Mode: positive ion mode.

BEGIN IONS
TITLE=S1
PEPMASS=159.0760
42.034 5 C2H4N+
44.049 3
45.034 13 C2H5O+
56.013 7 C2H2NO+
56.050 38 C3H6N+
58.029 17 C2H4NO+
60.044 16 C2H6NO+ (loss of C4H5NO2)
69.949 8
72.045 8 C3H6NO+ (loss of C3H5NO2)
73.077 12 C3H9N2+ (loss of C3H2O3)
74.061 20 C3H8NO+ (loss of C3H3NO2)
83.060 3
84.068 4
86.060 51 C4H8NO+ (loss of C2H3NO2)
88.040 14 C3H6NO2+ (loss of C3H5NO)
102.054 37
114.055 12 C5H8NO2+ (loss of CH3NO)
116.066 3
129.065 100 C5H9N2O2+ (loss of CH2O)
130.050 13 C5H8NO3+ (loss of CH3N)
132.064 5
159.075 5 C6H11N2O3+ precursor
END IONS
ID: C6H11N2O3+; most likely C6H10N2O3 as [M+H]+. No structure assigned. RT = 63.0 min

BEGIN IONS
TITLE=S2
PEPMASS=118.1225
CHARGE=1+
44.050 18 C2H6N+ (loss of C4H10O)
45.034 6 C2H5O+ (loss of C4H11N)
46.065 3
58.065 59 C3H8N+ (loss of C3H8O)
59.073 100
72.080 19 C4H10N+ (loss of C2H6O)
74.097 13 C4H12N+ (loss of C2H4O)
100.112 20 C6H14N+ (loss of H2O)
118.122 10 C6H16NO+ precursor
END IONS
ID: [M+H]+ of C6H15NO, probably N,N-Diethylethanolamine, CCN(CC)CCO. Likely class: Organonitrogen compounds. RT = 63.1 min.
Ranked candidates for C6H15NO [M+H]+: N,N-Diethylethanolamine, CCN(CC)CCO 0.80; something else 0.20

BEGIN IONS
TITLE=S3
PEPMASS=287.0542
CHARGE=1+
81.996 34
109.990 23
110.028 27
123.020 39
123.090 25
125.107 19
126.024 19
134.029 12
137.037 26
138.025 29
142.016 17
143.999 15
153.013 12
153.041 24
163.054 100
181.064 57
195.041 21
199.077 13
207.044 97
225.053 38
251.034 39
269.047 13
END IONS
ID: Composition C15H11O6+; not identified further. This scan alone may not settle the call. Some main peaks are unassigned, so the spectrum may be mixed. RT = 63.1 min

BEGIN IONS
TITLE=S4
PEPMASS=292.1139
56.050 3
60.044 4 C2H6NO+
74.060 6 C3H8NO+
86.060 8 C4H8NO+
88.039 12 C3H6NO2+
102.054 4
114.054 12 C5H8NO2+
132.065 100 C5H10NO3+
160.060 94 C6H10NO4+
END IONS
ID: Tentatively NC(=O)CN(CCN(CC(=O)O)CC(=O)O)CC(=O)O (C10H17N3O7, [M+H]+). RT = 63.2 min.
Ranked candidates for C10H17N3O7 [M+H]+: NC(=O)CN(CCN(CC(=O)O)CC(=O)O)CC(=O)O 0.69; something else 0.31

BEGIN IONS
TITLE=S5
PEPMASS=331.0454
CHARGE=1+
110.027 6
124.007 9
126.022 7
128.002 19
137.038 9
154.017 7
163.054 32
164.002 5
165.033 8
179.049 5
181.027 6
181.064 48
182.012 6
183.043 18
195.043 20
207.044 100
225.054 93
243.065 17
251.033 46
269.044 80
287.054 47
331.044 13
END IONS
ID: Likely calcium adduct ion: CaC10H15N2O8+. RT = 63.2 min

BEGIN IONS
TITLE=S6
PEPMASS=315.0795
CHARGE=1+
88.078 1
95.082 1
136.036 1 C5H7NNaO2+
137.104 3 C6H14N2Na+
165.085 2
168.023 1
182.041 14 C6H9NNaO4+
191.067 2
195.075 1
200.076 1 C5H14NO7+
211.068 1 C7H12N2NaO4+
227.089 1
239.064 3 C8H12N2NaO5+ (loss of C2H4O3)
255.042 2
257.072 13
271.086 1
297.053 1
298.110 1
315.079 100 C10H16N2NaO8+ precursor
END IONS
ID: Tentatively EDTA, O=C(O)CN(CCN(CC(=O)O)CC(=O)O)CC(=O)O or a related isomer (C10H16N2O8, [M+Na]+). RT = 63.4 min.
Ranked candidates for C10H16N2O8 [M+Na]+: EDTA, O=C(O)CN(CCN(CC(=O)O)CC(=O)O)CC(=O)O 0.47; something else 0.53

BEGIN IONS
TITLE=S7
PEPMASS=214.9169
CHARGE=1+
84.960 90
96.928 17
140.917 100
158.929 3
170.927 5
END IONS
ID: Reads as inorganic or metal-containing ion. RT = 63.4 min

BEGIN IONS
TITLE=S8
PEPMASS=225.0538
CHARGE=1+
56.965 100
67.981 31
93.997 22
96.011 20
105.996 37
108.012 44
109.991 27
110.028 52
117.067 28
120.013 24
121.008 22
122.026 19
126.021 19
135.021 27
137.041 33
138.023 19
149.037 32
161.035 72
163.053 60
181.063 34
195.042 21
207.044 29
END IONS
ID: Likely calcium adduct ion: CaC8H13N2O3+. This scan alone may not settle the call. RT = 63.4 min

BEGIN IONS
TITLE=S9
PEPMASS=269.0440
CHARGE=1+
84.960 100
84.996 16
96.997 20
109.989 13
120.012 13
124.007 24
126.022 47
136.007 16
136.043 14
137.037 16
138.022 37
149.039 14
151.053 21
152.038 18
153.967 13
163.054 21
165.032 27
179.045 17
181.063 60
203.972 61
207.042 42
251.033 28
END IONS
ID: Likely calcium adduct ion: CaC9H13N2O5+. RT = 63.5 min

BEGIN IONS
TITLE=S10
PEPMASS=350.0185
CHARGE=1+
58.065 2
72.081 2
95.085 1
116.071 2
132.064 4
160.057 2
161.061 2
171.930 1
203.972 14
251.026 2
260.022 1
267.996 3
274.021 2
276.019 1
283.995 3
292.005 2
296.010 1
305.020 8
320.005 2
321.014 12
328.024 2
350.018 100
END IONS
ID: Low-mass fragments fit 116.071 C5H10NO2+, 95.085 C7H11+, 72.081 C4H10N+, 58.065 C3H8N+. RT = 63.5 min

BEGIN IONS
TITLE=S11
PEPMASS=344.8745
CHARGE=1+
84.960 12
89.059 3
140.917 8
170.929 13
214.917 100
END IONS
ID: Reads as inorganic or metal-containing ion. RT = 63.6 min

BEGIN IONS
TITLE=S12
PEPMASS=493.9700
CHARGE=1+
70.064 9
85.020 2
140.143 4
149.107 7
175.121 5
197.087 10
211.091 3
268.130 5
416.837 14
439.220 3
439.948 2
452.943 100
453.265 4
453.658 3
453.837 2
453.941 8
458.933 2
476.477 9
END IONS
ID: Low-mass fragments fit 149.107 C9H13N2+, 70.064 C4H8N+. RT = 63.7 min

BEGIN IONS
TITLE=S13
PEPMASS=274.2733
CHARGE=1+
43.055 14 C3H7+
44.050 6 C2H6N+
57.069 10 C4H9+
69.069 2 C5H9+
70.064 1
85.101 12 C6H13+
88.075 8 C4H10NO+
102.094 5
121.026 3
155.001 4
169.076 3
199.019 2
214.913 2
215.089 7
244.111 1
256.260 6
274.273 100 C16H36NO2+ precursor
END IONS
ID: C16H36NO2+; most likely C16H35NO2 as [M+H]+. No structure assigned. RT = 63.8 min.
Ranked candidates: Lauryldiethanolamine, CCCCCCCCCCCCN(CCO)CCO as [M+H]+ 0.19; Palmitic acid, CCCCCCCCCCCCCCCC(=O)O as [M+NH4]+ 0.08; something else 0.73

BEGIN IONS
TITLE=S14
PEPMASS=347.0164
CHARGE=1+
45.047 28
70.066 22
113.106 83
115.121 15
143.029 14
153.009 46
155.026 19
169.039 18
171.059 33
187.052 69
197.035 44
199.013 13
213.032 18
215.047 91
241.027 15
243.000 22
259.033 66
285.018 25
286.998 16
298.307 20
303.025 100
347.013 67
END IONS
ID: Losses from the precursor: CO2 to 303.025. Low-mass fragments fit 113.106 C6H13N2+, 70.066 C4H8N+. RT = 63.8 min

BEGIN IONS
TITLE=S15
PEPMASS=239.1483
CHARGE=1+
45.034 100 C2H5O+
89.059 52 C4H9O2+
96.116 3
123.114 10
135.078 6
137.059 12 C8H9O2+
163.074 11
163.087 4
203.179 13
END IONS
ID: C10H23O6+; most likely C10H22O6 as [M+H]+. No structure assigned. This scan alone may not settle the call. RT = 63.9 min.
Ranked candidates for C10H22O6 [M+H]+: pentaethylene glycol, OCCOCCOCCOCCOCCO 0.46; something else 0.54

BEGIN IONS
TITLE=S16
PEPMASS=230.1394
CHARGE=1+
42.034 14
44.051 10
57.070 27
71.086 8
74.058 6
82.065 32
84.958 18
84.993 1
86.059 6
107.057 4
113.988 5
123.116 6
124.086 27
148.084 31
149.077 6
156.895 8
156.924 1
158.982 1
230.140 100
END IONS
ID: Composition C12H16N5+; not identified further. This scan alone may not settle the call. RT = 63.9 min

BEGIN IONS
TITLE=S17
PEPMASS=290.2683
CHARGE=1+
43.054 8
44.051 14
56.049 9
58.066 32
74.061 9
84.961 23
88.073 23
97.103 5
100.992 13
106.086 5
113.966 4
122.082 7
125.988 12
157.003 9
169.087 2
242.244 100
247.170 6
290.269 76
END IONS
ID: Composition C16H36NO3+; not identified further. This scan alone may not settle the call. Some main peaks are unassigned, so the spectrum may be mixed. RT = 63.9 min

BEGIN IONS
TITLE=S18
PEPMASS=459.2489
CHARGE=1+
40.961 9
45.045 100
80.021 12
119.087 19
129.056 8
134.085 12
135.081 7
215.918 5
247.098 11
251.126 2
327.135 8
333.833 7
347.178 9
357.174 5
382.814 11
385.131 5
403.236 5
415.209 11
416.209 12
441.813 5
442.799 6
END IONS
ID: Candidate ion formulas, none certain: C25H35N2O6+, score 0.14. Low-mass fragments fit 135.081 C9H11O+, 119.087 C9H11+. RT = 63.9 min

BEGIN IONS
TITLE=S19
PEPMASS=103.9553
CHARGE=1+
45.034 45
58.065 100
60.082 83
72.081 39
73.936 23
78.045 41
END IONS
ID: Unassigned. RT = 64.0 min

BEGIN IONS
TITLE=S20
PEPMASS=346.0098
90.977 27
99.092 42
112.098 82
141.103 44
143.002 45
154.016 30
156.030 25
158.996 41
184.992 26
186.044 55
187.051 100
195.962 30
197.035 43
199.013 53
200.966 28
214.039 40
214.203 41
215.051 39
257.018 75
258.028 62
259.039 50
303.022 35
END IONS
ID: Low-mass fragments fit 141.103 C7H13N2O+, 99.092 C5H11N2+. RT = 64.0 min

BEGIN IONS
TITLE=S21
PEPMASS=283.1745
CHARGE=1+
45.034 100 C2H5O+
73.038 11
74.096 3
89.060 28 C4H9O2+ (*CCOCCO)
90.063 4
157.894 4
177.107 13
194.038 4
214.914 13
220.879 4
239.933 16
266.243 9
END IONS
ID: [M+H]+ of C12H26O7, probably Hexaethylene glycol, OCCOCCOCCOCCOCCOCCO. Likely class: Organooxygen compounds. This scan alone may not settle the call. RT = 64.1 min.
Ranked candidates for C12H26O7 [M+H]+: Hexaethylene glycol, OCCOCCOCCOCCOCCOCCO 0.89; something else 0.11

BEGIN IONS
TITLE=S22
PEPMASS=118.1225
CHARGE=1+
44.050 28 C2H6N+ (loss of C4H10O)
45.034 13 C2H5O+ (loss of C4H11N)
58.066 79 C3H8N+ (loss of C3H8O)
59.074 100
72.081 18 C4H10N+ (loss of C2H6O)
74.096 3
90.092 3
100.112 8 C6H14N+ (loss of H2O)
118.122 7 C6H16NO+ precursor
END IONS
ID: [M+H]+ of C6H15NO, probably N,N-Diethylethanolamine, CCN(CC)CCO. RT = 64.3 min.
Ranked candidates for C6H15NO [M+H]+: N,N-Diethylethanolamine, CCN(CC)CCO 0.80; something else 0.20

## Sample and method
Source: Homo sapiens
Mass spectrometer: 6545 Q-TOF LC/MS
Dose: 20 uL injection
Study: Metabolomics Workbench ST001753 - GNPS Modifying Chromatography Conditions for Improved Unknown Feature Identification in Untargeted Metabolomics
